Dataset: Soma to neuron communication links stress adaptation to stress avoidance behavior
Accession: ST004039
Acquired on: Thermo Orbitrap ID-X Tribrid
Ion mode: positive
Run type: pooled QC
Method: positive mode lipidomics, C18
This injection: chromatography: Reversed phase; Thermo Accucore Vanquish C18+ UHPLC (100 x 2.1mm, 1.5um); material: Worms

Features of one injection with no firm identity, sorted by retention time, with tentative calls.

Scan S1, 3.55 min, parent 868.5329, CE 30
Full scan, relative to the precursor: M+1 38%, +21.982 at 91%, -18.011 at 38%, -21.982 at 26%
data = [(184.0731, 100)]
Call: Best ion formula, uncertain: C46H79NO12P+.
Peaks:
  184.0731: C5H15NO4P+

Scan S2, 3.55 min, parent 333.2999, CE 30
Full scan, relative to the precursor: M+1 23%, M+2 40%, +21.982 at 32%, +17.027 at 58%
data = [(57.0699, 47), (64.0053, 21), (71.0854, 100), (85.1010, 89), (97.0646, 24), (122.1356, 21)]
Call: Tentatively 2-[2-(2-tridecoxyethoxy)ethoxy]ethanol, CCCCCCCCCCCCCOCCOCCOCCO or a related isomer (C19H40O4, [M+H]+). Likely class: Organooxygen compounds.
Ranked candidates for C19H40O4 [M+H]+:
  2-[2-(2-tridecoxyethoxy)ethoxy]ethanol, CCCCCCCCCCCCCOCCOCCOCCO, p=57%
  not listed, p=43%
Peaks:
  57.0699: C4H9+
  71.0854: C5H11+
  85.1010: C6H13+
  97.0646: C6H9O+

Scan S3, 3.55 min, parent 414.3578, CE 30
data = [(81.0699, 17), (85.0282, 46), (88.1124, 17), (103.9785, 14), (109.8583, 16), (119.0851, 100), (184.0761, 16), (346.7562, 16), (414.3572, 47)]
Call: Best ion formula, uncertain: C24H48NO4+. The spectrum may be mixed.
Peaks:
  81.0699: C6H9+
  85.0282: C4H5O2+
  88.1124: C5H14N+
  119.0851: C9H11+
  414.3572: C24H48NO4+ precursor

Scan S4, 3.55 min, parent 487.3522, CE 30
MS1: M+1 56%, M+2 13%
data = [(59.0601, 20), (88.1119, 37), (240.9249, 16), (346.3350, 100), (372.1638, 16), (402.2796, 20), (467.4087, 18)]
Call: By mass alone: 88.1119 C5H14N+, 59.0601 C2H7N2+. No confident formula. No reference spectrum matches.

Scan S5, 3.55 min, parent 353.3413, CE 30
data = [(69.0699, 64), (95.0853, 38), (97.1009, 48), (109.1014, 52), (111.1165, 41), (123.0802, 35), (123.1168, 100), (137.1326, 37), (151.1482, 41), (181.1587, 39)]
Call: C23H45O2+; most likely C23H44O2 as [M+H]+. No structure assigned. The spectrum may be mixed.
Peaks:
  69.0699: C5H9+
  95.0853: C7H11+
  97.1009: C7H13+
  109.1014: C8H13+
  111.1165: C8H15+
  123.0802: C8H11O+
  123.1168: C9H15+
  137.1326: C10H17+
  151.1482: C11H19+
  181.1587: C12H21O+ loss of C11H24O

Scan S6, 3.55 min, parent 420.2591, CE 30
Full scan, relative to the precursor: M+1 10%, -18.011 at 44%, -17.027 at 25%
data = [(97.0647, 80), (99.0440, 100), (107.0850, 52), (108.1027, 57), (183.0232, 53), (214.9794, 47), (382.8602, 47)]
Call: Best ion formula, uncertain: C20H38NO8+. This scan alone may not settle the call.
Peaks:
  97.0647: C6H9O+
  99.0440: C5H7O2+
  107.0850: C8H11+

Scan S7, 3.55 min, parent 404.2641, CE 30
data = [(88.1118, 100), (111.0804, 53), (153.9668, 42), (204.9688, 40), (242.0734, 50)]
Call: Best ion formula, uncertain: C20H38NO7+. This scan alone may not settle the call. The spectrum may be mixed.
Peaks:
  88.1118: C5H14N+
  111.0804: C7H11O+

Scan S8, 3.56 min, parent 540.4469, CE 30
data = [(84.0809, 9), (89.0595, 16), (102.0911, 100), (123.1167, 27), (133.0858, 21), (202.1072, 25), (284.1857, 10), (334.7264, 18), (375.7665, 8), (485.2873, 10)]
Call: The ion is C28H62NO8+. This scan alone may not settle the call. The spectrum may be mixed.
Peaks:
  123.1167: C9H15+
  202.1072: C9H16NO4+
  284.1857: C15H26NO4+

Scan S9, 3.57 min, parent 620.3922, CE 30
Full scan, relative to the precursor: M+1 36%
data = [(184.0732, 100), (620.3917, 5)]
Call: Best ion formula, uncertain: C31H59NO9P+.
Peaks:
  184.0732: C5H15NO4P+
  620.3917: C31H59NO9P+ precursor

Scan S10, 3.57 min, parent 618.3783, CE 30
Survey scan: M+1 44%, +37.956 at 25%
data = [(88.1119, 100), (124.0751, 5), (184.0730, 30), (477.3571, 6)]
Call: Best ion formula, uncertain: C31H57NO9P+. This scan alone may not settle the call.
Peaks:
  88.1119: C5H14N+
  124.0751: C7H10NO+
  184.0730: C5H15NO4P+
  477.3571: C29H49O5+ loss of C2H8NO4P

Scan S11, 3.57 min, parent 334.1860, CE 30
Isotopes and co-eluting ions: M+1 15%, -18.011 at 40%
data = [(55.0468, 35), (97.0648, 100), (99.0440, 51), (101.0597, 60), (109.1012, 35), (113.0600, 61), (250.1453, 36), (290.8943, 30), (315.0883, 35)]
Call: Best ion formula, uncertain: C15H28NO7+. This scan alone may not settle the call.
Peaks:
  97.0648: C6H9O+
  99.0440: C5H7O2+
  101.0597: C5H9O2+
  109.1012: C8H13+
  113.0600: C6H9O2+

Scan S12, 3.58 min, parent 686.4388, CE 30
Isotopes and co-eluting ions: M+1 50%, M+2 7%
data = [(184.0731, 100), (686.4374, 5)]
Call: Probably PS O-30:4, C36H64NO9P, as [M+H]+.
Peaks:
  184.0731: C5H15NO4P+
  686.4374: C36H65NO9P+ precursor

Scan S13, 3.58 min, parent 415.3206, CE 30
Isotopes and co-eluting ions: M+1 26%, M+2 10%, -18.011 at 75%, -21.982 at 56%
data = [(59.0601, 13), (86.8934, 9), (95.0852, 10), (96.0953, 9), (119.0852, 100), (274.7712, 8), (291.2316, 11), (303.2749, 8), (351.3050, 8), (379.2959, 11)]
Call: Best ion formula, uncertain: C27H43O3+.
Peaks:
  95.0852: C7H11+
  119.0852: C9H11+
  291.2316: C19H31O2+ loss of C8H12O
  351.3050: C26H39+ loss of CH2O2 + H2O

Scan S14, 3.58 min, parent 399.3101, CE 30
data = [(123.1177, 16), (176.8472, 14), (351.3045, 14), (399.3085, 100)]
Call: The ion is C23H43O5+. This scan alone may not settle the call. The spectrum may be mixed.

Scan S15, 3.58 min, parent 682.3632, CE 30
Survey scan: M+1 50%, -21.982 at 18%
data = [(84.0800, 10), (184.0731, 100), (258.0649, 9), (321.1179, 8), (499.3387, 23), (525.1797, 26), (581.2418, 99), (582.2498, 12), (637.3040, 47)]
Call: Losses from the precursor: C2H7N to 637.3040. Ranked ion formulas (unconfirmed): C44H48N3O4+ 0.15. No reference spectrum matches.

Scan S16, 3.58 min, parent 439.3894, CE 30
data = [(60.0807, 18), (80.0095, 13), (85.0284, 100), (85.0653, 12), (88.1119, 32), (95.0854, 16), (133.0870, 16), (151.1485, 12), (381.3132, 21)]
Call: Best ion formula, uncertain: C26H51N2O3+. Another ion of the same compound would help confirm this. The spectrum may be mixed.
Peaks:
  60.0807: C3H10N+
  85.0284: C4H5O2+
  85.0653: C5H9O+
  88.1119: C5H14N+
  95.0854: C7H11+
  151.1485: C11H19+

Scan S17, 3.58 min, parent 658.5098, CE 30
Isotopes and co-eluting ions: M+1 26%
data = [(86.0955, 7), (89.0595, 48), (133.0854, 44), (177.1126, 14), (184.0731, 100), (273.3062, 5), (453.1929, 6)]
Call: By mass alone: 133.0854 C6H13O3+, 89.0595 C4H9O2+. Possible markers: 133.0854 (polyethylene glycol unit), 89.0595 (polyethylene glycol unit). No confident formula. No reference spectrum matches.

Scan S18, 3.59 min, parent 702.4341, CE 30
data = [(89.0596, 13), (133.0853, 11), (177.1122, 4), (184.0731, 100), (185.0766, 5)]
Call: Tentatively the lipid PS 30:3 (C36H64NO10P, [M+H]+). The spectrum may be mixed.
Peaks:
  184.0731: C5H15NO4P+

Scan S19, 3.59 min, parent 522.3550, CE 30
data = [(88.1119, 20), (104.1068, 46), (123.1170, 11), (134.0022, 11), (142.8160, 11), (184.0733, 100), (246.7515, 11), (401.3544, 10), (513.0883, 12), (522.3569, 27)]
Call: Best ion formula, uncertain: C26H53NO7P+. The spectrum may be mixed.
Peaks:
  88.1119: C5H14N+
  104.1068: C5H14NO+
  123.1170: C9H15+
  184.0733: C5H15NO4P+
  522.3569: C26H53NO7P+ precursor

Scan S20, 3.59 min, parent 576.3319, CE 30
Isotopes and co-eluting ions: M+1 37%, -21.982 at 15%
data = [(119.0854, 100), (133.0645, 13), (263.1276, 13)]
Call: Ranked ion formulas (unconfirmed): C35H46NO6+ 0.83. Assuming C35H46NO6+: fragment formulas: 263.1276 C15H19O4+, 133.0645 C9H9O+, 119.0854 C9H11+. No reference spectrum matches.

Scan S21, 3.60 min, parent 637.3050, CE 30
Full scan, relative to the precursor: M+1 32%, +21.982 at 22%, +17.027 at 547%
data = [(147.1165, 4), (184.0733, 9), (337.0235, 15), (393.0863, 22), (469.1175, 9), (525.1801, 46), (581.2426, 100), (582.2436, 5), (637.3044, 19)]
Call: Best ion formula, uncertain: C33H51O8P2+.
Ranked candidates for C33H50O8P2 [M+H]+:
  CC(C)(C)c1ccc(OP2(=O)OCC3(CO2)COP(=O)(Oc2ccc(C(C)(C)C)cc2C(C)(C)C)OC3)c(C(C)(C)C)c1, p=47%
  not listed, p=53%
Peaks:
  147.1165: C11H15+
  337.0235: C11H15O8P2+
  393.0863: C15H23O8P2+
  469.1175: C21H27O8P2+ loss of C12H24
  525.1801: C25H35O8P2+ loss of C8H16
  581.2426: C29H43O8P2+ loss of C4H8
  637.3044: C33H51O8P2+ precursor

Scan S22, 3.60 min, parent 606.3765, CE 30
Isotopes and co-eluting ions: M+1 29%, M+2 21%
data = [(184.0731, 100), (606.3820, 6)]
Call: C30H57NO9P+; most likely C30H58NO10P as [M+H-H2O]+. No structure assigned.
Peaks:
  184.0731: C5H15NO4P+
  606.3820: C30H57NO9P+ precursor

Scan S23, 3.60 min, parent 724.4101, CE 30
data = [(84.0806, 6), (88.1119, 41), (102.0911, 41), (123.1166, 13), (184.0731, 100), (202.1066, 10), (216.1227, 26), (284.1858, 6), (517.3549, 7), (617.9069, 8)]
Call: By mass alone: 123.1166 C9H15+, 102.0911 C5H12NO+, 88.1119 C5H14N+, 84.0806 C5H10N+. No confident formula. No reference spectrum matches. The spectrum may be mixed.

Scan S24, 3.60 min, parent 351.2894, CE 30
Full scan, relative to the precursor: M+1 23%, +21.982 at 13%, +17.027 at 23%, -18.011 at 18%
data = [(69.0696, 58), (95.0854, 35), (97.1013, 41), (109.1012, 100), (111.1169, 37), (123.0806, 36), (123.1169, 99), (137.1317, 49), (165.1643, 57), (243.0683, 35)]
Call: Best ion formula, uncertain: C22H39O3+.
Peaks:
  69.0696: C5H9+
  95.0854: C7H11+
  97.1013: C7H13+
  109.1012: C8H13+
  111.1169: C8H15+
  123.0806: C8H11O+
  123.1169: C9H15+
  137.1317: C10H17+
  165.1643: C12H21+ loss of C10H18O3

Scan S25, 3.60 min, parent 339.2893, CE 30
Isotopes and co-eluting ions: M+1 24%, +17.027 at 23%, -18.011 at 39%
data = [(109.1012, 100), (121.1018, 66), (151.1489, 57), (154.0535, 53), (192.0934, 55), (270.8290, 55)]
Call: Best ion formula, uncertain: C21H39O3+. May be an in-source fragment.

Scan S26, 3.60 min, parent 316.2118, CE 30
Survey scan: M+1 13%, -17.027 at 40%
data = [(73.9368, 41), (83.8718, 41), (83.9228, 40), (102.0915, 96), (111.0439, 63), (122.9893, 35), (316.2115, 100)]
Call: Best ion formula, uncertain: C16H30NO5+. This scan alone may not settle the call.
Peaks:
  102.0915: C5H12NO+
  111.0439: C6H7O2+
  316.2115: C16H30NO5+ precursor

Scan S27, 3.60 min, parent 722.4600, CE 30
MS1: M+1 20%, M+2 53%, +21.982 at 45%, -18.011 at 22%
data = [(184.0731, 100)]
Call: Tentatively the lipid PC 28:2;O3 (C36H68NO11P, [M+H]+).
Peaks:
  184.0731: C5H15NO4P+

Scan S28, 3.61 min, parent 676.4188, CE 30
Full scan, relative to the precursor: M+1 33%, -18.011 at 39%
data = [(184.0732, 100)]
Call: Probably PC 26:3;O2, C34H62NO10P, as [M+H]+.
Peaks:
  184.0732: C5H15NO4P+

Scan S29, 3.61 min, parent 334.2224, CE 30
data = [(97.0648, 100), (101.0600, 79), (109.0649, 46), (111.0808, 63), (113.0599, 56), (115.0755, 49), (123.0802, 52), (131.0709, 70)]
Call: C16H32NO6+; most likely C16H28O6 as [M+NH4]+. No structure assigned. The spectrum may be mixed.
Peaks:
  97.0648: C6H9O+
  101.0600: C5H9O2+
  109.0649: C7H9O+
  111.0808: C7H11O+
  113.0599: C6H9O2+
  115.0755: C6H11O2+
  123.0802: C8H11O+
  131.0709: C6H11O3+

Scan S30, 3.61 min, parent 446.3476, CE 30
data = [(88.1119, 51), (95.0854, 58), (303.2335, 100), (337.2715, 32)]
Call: Best ion formula, uncertain: C24H48NO6+. Another ion of the same compound would help confirm this. The spectrum may be mixed.
